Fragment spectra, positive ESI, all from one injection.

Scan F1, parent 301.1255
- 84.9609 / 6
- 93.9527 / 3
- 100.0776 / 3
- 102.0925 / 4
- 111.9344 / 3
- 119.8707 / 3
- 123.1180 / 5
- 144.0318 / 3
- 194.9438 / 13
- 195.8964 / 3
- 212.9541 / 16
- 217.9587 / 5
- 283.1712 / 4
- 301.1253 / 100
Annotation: Best ion formula, uncertain: C12H22NaO7+. Another ion of the same compound would help confirm this. tR 3.8 min.

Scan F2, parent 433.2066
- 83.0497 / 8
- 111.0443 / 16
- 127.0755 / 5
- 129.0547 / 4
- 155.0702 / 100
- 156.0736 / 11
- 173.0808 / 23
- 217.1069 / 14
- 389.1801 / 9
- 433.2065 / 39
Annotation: [M+H]+ of C20H32O10; best candidate, uncertain: 1,4,7,14,17,20-hexaoxacyclohexacosane-8,13,21,26-tetrone, O=C1CCCCC(=O)OCCOCCOC(=O)CCCCC(=O)OCCOCCO1. Likely class: Carboxylic acids and derivatives. tR 3.7 min.
Fragment ions: m/z 83.0497 C5H7O+ | m/z 111.0443 C6H7O2+ | m/z 127.0755 C7H11O2+ | m/z 129.0547 C6H9O3+ | m/z 155.0702 C8H11O3+ | m/z 173.0808 C8H13O4+ | m/z 217.1069 C10H17O5+ | m/z 433.2065 C20H33O10+ precursor
Candidates for C20H32O10 [M+H]+, with the chance of each: 1,4,7,14,17,20-hexaoxacyclohexacosane-8,13,21,26-tetrone, O=C1CCCCC(=O)OCCOCCOC(=O)CCCCC(=O)OCCOCCO1: 0.67 | not listed: 0.33

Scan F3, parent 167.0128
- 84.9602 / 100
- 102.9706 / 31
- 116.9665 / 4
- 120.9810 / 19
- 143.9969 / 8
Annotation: Reads as inorganic or metal-containing ion. tR 3.7 min.

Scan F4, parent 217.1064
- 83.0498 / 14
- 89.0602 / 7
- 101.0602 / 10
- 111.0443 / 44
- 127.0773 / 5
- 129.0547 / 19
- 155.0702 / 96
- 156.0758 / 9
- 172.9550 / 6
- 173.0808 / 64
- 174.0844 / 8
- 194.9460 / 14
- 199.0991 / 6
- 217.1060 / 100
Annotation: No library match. Candidate ion formulas, none certain: C10H17O5+ (score 0.91, explains 57%). If right, neutral C10H16O5, [M+H]+. Assuming C10H17O5+: main product ions: 173.0808 C8H13O4+, 155.0702 C8H11O3+, 129.0547 C6H9O3+, 111.0443 C6H7O2+, 101.0602 C5H9O2+, 89.0602 C4H9O2+, 83.0498 C5H7O+. tR 3.7 min.

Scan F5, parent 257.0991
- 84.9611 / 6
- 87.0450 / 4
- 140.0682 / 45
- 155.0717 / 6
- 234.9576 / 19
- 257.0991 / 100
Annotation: The ion is C10H18NaO6+. Another ion of the same compound would help confirm this. tR 3.8 min.

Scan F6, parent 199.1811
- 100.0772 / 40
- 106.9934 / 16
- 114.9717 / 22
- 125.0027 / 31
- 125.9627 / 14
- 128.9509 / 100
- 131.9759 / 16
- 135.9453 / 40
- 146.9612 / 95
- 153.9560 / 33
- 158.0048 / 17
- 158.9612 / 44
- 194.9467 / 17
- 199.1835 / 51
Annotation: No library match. Formula: undetermined. tR 3.8 min.

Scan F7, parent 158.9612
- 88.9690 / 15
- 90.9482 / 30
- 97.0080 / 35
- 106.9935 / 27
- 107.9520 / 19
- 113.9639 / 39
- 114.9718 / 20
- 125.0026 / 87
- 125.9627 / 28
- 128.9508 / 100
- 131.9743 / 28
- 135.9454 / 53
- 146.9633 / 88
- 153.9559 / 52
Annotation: Reads as inorganic or metal-containing ion. tR 3.7 min.

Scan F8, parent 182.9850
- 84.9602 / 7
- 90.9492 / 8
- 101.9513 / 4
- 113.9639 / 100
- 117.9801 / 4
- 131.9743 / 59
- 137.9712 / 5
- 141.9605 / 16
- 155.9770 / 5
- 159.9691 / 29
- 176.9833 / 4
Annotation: Reads as inorganic or metal-containing ion. tR 3.7 min.

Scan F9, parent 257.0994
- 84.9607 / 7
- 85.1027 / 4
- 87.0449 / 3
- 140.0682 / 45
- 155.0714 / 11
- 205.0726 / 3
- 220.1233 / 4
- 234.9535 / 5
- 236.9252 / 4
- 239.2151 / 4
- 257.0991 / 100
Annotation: The ion is C10H18NaO6+. Another ion of the same compound would help confirm this. tR 3.7 min.

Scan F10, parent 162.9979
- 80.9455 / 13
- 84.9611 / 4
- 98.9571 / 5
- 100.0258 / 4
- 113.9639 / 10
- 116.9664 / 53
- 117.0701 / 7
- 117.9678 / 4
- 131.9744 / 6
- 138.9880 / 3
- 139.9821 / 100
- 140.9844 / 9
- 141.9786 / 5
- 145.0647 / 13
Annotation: Reads as inorganic or metal-containing ion. tR 3.8 min.

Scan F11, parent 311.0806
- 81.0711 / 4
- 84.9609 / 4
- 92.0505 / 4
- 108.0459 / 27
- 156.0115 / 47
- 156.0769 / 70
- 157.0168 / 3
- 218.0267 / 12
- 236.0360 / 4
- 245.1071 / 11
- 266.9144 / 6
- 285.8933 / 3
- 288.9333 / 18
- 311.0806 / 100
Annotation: [M+H]+ of C12H14N4O4S; best candidate, uncertain: Sulfadimethoxine, COc1cc(NS(=O)(=O)c2ccc(N)cc2)nc(OC)n1. Likely class: Benzene and substituted derivatives. A better scan would help confirm this. tR 3.7 min.
Fragment ions: m/z 81.0711 C6H9+ | m/z 92.0505 C6H6N+ | m/z 156.0115 C6H6NO2S+ | m/z 156.0769 C6H10N3O2+ | m/z 218.0267 C9H6N4OS+• | m/z 311.0806 C12H15N4O4S+ precursor
Candidates for C12H14N4O4S [M+H]+, with the chance of each: Sulfadimethoxine, COc1cc(NS(=O)(=O)c2ccc(N)cc2)nc(OC)n1: 0.68 | Sulfadoxine, COc1ncnc(NS(=O)(=O)c2ccc(N)cc2)c1OC: 0.11 | sulphamoprine, COc1cc(OC)nc(NS(=O)(=O)c2ccc(N)cc2)n1: 0.07 | not listed: 0.14

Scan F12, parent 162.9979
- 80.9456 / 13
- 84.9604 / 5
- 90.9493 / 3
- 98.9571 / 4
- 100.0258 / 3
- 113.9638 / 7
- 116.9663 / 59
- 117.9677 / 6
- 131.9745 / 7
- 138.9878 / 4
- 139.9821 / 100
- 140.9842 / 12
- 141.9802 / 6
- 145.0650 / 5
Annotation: Reads as inorganic or metal-containing ion. tR 3.7 min.

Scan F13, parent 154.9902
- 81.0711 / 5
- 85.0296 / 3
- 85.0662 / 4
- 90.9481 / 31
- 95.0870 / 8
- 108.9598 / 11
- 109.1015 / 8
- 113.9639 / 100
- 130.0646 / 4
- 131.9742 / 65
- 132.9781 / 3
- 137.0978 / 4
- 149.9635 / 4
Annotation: Likely iron adduct ion: FeC4H7N2O+. tR 3.7 min.

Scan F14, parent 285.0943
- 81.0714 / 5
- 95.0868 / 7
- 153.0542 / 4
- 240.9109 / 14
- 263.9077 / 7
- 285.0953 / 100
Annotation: The ion is C11H18NaO7+. Another ion of the same compound would help confirm this. tR 3.8 min.

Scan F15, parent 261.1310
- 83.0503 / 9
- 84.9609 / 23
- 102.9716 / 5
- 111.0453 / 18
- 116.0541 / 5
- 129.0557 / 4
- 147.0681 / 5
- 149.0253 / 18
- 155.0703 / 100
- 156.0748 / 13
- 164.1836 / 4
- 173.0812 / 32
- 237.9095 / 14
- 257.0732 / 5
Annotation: Likely magnesium adduct ion: MgC12H19N3O2+. tR 3.8 min.

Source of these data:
Organism or sample type: Homo sapiens
MS platform: Q Exactive
Study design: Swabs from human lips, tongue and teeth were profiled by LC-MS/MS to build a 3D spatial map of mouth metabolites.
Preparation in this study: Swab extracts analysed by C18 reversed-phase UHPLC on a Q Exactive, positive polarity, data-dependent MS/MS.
Material: mouth swab
Method: C18 RP-UHPLC, Q Exactive, positive mode
Data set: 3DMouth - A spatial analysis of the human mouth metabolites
